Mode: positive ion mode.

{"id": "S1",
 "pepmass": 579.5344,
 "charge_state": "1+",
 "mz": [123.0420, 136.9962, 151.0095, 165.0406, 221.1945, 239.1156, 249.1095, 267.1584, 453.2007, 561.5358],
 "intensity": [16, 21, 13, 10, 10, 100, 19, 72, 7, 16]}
Composition C37H71O4+; not identified further. This scan alone may not settle the call. Elutes at 24.2 min.

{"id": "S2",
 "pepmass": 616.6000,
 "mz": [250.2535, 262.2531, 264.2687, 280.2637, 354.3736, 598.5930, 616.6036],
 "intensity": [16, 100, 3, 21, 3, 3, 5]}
Tentatively the lipid Cer 41:2;O2 (C41H79NO3, [M+H-H2O]+). Estimated probability 0.57. Elutes at 24.0 min.
Peaks: m/z 616.6036 precursor; m/z 280.2637 C18H34NO+; m/z 262.2531 C18H32N+; m/z 250.2535 C17H32N+

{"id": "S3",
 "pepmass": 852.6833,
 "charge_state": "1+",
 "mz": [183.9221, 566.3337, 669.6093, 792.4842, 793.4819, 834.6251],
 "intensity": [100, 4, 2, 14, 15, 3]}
Best ion formula, uncertain: C50H95NO7P+. This scan alone may not settle the call. Elutes at 24.2 min.

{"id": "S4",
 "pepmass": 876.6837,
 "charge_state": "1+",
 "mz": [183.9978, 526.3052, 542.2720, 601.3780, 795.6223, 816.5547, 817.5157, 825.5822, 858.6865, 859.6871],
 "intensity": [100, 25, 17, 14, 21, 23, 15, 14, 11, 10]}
Best ion formula, uncertain: C52H95NO7P+. This scan alone may not settle the call. Much of the strong signal is not assigned to this ion. Elutes at 23.9 min.

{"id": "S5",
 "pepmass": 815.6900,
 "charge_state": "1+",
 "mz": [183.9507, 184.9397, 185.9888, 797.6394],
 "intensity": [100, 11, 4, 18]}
Best ion formula, uncertain: C47H94N2O6P+. What was isolated is the M+2 isotope of that ion. Elutes at 23.6 min.

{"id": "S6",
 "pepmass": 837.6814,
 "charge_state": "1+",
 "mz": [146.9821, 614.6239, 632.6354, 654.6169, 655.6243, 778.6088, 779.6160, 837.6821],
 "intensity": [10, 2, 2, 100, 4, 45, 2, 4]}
Probably SM 42:1;O2, C47H95N2O6P, as [M+Na]+. Estimated probability 0.83. Elutes at 24.4 min.
Peaks: m/z 837.6821 precursor; m/z 778.6088 C44H86NNaO6P+ loss of C3H9N; m/z 146.9821 C2H5NaO4P+

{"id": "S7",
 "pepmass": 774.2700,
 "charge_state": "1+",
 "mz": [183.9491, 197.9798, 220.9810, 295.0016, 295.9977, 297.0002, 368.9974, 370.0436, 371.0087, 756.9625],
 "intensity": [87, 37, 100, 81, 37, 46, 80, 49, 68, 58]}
Reads as siloxane background ion. This scan alone may not settle the call. Estimated probability 0.93. Elutes at 23.7 min.

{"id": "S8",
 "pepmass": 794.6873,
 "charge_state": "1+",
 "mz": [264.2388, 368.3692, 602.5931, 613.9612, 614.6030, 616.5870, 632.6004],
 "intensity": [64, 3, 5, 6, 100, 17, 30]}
C48H92NO7+; most likely C48H93NO8 as [M+H-H2O]+. No structure assigned. This scan alone may not settle the call. Estimated probability 0.92. Elutes at 24.3 min.
Peaks: m/z 632.6004 C41H78NO3+; m/z 616.5870 C37H78NO5+; m/z 614.6030 C42H78O2+•

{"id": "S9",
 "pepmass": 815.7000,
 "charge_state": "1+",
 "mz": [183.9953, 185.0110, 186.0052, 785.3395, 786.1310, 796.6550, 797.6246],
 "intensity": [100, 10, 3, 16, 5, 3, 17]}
Best ion formula, uncertain: C47H96N2O6P+. Elutes at 23.8 min.

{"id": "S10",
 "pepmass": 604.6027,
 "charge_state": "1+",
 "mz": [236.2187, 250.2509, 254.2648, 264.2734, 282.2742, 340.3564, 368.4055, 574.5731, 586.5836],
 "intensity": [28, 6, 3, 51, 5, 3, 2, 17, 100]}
Composition C40H78NO2+; not identified further. This scan alone may not settle the call. Elutes at 24.5 min.

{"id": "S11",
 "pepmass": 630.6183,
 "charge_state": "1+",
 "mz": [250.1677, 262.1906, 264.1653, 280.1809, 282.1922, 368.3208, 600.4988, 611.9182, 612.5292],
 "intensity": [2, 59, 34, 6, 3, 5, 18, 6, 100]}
Best ion formula, uncertain: C42H80NO2+. This scan alone may not settle the call. Much of the strong signal is not assigned to this ion. Elutes at 24.4 min.

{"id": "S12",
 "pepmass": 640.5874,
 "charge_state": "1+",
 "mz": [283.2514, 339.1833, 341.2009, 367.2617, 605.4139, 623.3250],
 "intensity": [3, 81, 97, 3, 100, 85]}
Best ion formula, uncertain: C39H78NO5+. Elutes at 24.1 min.

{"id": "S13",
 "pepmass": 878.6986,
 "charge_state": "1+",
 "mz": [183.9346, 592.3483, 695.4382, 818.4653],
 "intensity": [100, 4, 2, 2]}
Best ion formula, uncertain: C52H97NO7P+. This scan alone may not settle the call. Much of the strong signal is not assigned to this ion. Elutes at 23.9 min.

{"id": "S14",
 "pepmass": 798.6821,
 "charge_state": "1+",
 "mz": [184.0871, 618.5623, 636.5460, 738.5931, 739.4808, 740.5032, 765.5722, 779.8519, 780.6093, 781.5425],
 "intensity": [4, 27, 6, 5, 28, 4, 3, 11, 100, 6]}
Best ion formula, uncertain: C47H92NO8+. This scan alone may not settle the call. Elutes at 24.0 min.

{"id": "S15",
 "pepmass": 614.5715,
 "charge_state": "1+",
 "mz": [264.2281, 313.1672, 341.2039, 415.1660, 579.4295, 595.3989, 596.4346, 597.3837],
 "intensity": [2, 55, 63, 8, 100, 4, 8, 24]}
Best ion formula, uncertain: C37H76NO5+. This scan alone may not settle the call. Much of the strong signal is not assigned to this ion. Elutes at 24.0 min.

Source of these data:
Organism: Homo sapiens
Mass spectrometer: LTQ Velos ETD
Study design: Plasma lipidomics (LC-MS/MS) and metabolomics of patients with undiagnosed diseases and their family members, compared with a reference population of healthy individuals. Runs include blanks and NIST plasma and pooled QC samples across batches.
Method: LC-MS/MS lipidomics, positive mode
Clinical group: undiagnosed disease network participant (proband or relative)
Material: blood plasma
Data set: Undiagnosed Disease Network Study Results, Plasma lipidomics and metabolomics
